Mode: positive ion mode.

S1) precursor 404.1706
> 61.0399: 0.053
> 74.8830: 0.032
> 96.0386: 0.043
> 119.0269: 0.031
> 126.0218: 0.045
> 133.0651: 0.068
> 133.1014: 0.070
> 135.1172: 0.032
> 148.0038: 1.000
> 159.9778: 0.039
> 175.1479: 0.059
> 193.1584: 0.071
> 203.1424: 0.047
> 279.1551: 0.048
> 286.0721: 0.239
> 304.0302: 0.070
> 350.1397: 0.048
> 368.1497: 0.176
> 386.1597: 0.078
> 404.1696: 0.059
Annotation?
Losses from the precursor: 2 H2O to 368.1497. Low-mass fragments fit 133.1014 C10H13+. No formula scored well. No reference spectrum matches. Elutes at 2.4 min.

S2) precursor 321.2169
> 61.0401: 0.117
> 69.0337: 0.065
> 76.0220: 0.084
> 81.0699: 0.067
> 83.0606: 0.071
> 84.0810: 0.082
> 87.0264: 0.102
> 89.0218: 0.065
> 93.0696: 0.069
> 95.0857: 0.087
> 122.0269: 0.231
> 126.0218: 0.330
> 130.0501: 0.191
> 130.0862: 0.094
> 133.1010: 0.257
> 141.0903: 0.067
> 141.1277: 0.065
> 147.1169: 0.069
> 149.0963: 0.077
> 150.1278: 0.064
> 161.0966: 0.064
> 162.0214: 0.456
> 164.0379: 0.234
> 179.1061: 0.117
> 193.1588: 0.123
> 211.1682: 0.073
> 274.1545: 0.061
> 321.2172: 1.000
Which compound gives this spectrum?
Low-mass fragments fit 149.0963 C10H13O+, 133.1010 C10H13+, 130.0501 C5H8NO3+, 95.0857 C7H11+, 84.0810 C5H10N+. Possible markers: 84.0810 (lysine or pipecolate immonium). Formula candidates: C18H29N2O3+ (78% of fragment height). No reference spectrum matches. Elutes at 2.4 min.

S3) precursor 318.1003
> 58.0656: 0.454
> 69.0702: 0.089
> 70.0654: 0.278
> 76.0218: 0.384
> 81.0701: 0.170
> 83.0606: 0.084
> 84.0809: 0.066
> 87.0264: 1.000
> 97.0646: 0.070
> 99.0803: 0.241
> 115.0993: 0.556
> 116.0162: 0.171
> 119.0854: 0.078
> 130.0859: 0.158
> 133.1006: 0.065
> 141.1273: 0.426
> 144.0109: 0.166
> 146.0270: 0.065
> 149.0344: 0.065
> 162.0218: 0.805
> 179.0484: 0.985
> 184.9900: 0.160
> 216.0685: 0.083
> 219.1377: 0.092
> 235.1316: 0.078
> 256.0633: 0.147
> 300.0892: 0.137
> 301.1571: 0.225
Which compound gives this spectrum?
Losses from the precursor: H2O to 300.0892. C13H20NO6S+; most likely C13H19NO6S as [M+H]+. No structure assigned. Likely class: Benzene and substituted derivatives. A better scan would help confirm this. Estimated probability 0.92. Elutes at 2.4 min.
Possible structures for C13H19NO6S [M+H]+ (probability): CCCN(CC(O)CO)S(=O)(=O)c1ccc(C(=O)O)cc1 (in silico) 11%; none of these 89%

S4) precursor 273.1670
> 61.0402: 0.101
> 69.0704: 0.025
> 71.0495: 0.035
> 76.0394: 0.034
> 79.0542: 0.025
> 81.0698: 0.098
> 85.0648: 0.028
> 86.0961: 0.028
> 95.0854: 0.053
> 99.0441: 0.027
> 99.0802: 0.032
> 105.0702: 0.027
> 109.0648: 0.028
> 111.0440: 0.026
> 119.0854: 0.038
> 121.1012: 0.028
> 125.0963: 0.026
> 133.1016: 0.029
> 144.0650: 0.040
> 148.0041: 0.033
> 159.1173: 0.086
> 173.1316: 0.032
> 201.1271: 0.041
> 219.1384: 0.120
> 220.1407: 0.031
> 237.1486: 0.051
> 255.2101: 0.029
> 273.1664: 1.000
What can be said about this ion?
Low-mass fragments fit 159.1173 C12H15+, 119.0854 C9H11+, 95.0854 C7H11+, 81.0698 C6H9+, 71.0495 C4H7O+. No formula scored well. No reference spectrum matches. Elutes at 2.4 min.

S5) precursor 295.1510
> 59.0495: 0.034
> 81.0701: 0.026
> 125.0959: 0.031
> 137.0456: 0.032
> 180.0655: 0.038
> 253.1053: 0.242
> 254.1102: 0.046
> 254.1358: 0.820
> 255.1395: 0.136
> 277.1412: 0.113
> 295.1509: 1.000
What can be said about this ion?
Losses from the precursor: H2O to 277.1412, C3H6 to 253.1053. Composition C14H24NaO5+; not identified further. This ion alone may not settle the call. Elutes at 2.4 min.

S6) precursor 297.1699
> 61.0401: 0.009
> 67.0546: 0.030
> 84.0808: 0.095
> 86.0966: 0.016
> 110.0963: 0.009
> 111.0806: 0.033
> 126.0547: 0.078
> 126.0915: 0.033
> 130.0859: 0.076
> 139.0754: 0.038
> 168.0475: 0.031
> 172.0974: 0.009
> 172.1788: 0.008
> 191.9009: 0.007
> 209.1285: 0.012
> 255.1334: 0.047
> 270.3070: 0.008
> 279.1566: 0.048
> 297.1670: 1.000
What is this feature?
Low-mass fragments fit 126.0915 C7H12NO+, 111.0806 C7H11O+, 86.0966 C5H12N+, 84.0808 C5H10N+, 67.0546 C5H7+. Possible markers: 86.0966 (leucine or isoleucine immonium), 84.0808 (lysine or pipecolate immonium). No formula scored well. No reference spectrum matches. Elutes at 3.0 min.

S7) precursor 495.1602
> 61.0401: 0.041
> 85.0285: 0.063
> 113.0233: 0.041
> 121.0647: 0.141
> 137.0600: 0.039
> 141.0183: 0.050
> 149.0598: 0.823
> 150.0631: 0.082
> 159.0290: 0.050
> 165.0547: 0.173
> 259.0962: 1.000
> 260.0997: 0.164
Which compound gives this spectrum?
Low-mass fragments fit 85.0285 C4H5O2+. Formula candidates: C22H27N2O11+ (98% of fragment height). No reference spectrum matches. Elutes at 3.0 min.

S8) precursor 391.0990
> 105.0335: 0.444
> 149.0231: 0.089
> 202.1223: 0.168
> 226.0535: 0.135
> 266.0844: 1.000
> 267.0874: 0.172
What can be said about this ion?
Formula candidates: C15H23N2O6S2+ (89% of fragment height). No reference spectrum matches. Elutes at 3.2 min.

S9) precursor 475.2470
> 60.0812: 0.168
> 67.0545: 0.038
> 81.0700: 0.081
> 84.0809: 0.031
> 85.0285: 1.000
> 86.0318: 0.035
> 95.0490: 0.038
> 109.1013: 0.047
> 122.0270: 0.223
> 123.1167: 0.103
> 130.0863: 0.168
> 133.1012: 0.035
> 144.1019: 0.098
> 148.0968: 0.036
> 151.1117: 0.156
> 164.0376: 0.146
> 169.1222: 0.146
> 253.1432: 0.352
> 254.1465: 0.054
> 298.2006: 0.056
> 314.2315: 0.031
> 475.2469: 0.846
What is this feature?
Fragments: 253.1432 C14H21O4+, 151.1117 C10H15O+, 130.0863 C6H12NO2+, 122.0270 C3H8NO2S+, 85.0285 C4H5O2+, 60.0812 C3H10N+. C22H39N2O7S+; most likely C22H38N2O7S as [M+H]+. No structure assigned. Estimated probability 0.79. Elutes at 3.2 min.
Possible structures for C22H38N2O7S [M+H]+ (probability): CCCCCC=CC(CC(=O)OC(CC(=O)[O-])C[N+](C)(C)C)SCC(NC(C)=O)C(=O)O (in silico) 15%; none of these 85%

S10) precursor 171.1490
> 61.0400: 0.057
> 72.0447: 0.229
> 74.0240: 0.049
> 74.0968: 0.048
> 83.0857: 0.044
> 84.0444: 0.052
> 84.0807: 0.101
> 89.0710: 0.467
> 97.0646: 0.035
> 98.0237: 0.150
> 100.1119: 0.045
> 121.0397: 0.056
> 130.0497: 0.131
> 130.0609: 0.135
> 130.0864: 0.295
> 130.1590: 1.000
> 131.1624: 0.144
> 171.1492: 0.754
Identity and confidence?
Tentative composition C9H19N2O+. The call may need more than this one scan. Some main peaks are unassigned, so the spectrum may be mixed. Elutes at 3.2 min.

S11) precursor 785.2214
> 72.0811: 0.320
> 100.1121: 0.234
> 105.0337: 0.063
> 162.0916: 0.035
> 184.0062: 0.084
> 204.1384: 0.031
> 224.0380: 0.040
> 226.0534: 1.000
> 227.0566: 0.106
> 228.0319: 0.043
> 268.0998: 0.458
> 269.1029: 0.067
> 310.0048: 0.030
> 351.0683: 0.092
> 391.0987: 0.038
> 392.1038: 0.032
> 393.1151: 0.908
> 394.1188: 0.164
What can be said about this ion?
The ion at 393.1151 would be the monomer if this is a proton-bound dimer. Low-mass fragments fit 100.1121 C6H14N+, 72.0811 C4H10N+. No formula scored well. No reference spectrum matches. Elutes at 3.4 min.

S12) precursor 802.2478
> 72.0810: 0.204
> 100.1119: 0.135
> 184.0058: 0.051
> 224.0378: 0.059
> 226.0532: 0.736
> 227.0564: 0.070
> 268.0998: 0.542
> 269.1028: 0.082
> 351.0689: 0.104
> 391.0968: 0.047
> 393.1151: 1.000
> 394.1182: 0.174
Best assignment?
Low-mass fragments fit 100.1119 C6H14N+, 72.0810 C4H10N+. No formula scored well. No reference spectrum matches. Elutes at 3.4 min.

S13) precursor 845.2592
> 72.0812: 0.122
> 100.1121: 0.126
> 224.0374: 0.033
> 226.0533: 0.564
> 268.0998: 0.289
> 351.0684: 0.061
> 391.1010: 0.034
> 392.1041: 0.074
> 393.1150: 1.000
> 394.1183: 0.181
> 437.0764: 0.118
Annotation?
Low-mass fragments fit 100.1121 C6H14N+, 72.0812 C4H10N+. No formula scored well. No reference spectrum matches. Elutes at 3.4 min.

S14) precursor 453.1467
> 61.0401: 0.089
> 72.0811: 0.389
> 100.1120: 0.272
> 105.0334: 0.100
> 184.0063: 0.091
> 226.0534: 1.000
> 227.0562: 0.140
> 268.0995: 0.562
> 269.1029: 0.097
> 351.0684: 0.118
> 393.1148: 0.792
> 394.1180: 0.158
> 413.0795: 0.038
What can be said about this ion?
Low-mass fragments fit 100.1120 C6H14N+, 72.0811 C4H10N+. No formula scored well. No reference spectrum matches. Elutes at 3.5 min.

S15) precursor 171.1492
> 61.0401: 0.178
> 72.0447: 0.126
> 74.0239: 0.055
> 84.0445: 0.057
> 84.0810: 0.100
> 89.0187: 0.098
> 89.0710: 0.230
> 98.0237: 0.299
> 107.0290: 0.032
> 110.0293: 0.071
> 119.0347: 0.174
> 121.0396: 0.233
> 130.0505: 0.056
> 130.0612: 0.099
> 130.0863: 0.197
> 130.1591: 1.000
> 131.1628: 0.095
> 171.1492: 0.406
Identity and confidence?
Tentative composition C9H19N2O+. The call may need more than this one scan. Some main peaks are unassigned, so the spectrum may be mixed. Elutes at 3.5 min.

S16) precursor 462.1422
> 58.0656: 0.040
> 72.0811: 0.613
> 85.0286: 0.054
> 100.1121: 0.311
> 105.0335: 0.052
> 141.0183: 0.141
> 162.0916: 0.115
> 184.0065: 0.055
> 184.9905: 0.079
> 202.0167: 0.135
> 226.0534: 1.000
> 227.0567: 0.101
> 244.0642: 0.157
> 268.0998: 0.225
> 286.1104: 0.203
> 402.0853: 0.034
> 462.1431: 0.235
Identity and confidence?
Losses from the precursor: C6H8O6 to 286.1104. Low-mass fragments fit 100.1121 C6H14N+, 85.0286 C4H5O2+, 72.0811 C4H10N+. Formula candidates: C19H28NO10S+ (100% of fragment height). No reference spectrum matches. Elutes at 3.6 min.

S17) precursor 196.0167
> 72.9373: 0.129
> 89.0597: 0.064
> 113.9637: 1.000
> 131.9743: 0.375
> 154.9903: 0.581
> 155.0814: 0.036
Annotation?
Likely inorganic or metal-containing ion. Estimated probability 0.80. Elutes at 3.7 min.

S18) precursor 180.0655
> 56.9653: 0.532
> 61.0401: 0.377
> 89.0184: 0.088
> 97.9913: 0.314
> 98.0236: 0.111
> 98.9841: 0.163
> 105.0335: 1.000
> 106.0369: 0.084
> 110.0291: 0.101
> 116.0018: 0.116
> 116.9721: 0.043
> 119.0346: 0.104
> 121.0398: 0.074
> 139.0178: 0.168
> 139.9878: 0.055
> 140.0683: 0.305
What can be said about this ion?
Losses from the precursor: C2H5NO2 to 105.0335. [M+H]+ of C9H9NO3, probably Hippuric acid, O=C(O)CNC(=O)c1ccccc1. Some main peaks are unassigned, so the spectrum may be mixed. Elutes at 3.7 min.

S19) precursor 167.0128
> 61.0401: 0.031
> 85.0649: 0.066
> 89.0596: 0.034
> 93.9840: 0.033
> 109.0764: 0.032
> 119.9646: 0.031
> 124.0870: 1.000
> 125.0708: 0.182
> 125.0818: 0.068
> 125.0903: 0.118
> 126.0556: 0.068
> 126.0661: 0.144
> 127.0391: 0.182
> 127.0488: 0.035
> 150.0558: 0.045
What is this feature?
Probably not a sample metabolite as such: iron adduct ion, FeC5H12ONa+. A better scan would help confirm this. Estimated probability 0.90. Elutes at 3.7 min.

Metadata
Species: Rattus norvegicus
Acquired on: Q Exactive
Preparation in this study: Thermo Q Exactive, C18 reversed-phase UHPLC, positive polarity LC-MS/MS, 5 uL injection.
Study design: Rat plasma and urine were profiled by untargeted LC-MS/MS to study gut microbiome metabolites that are cleared by renal organic anion transporters. The runs include plasma and urine samples from rats, blanks, standard mixes, resuspension solvent and wash runs.
Material: urine
Method: C18 RP-UHPLC, Q Exactive, positive mode
Repository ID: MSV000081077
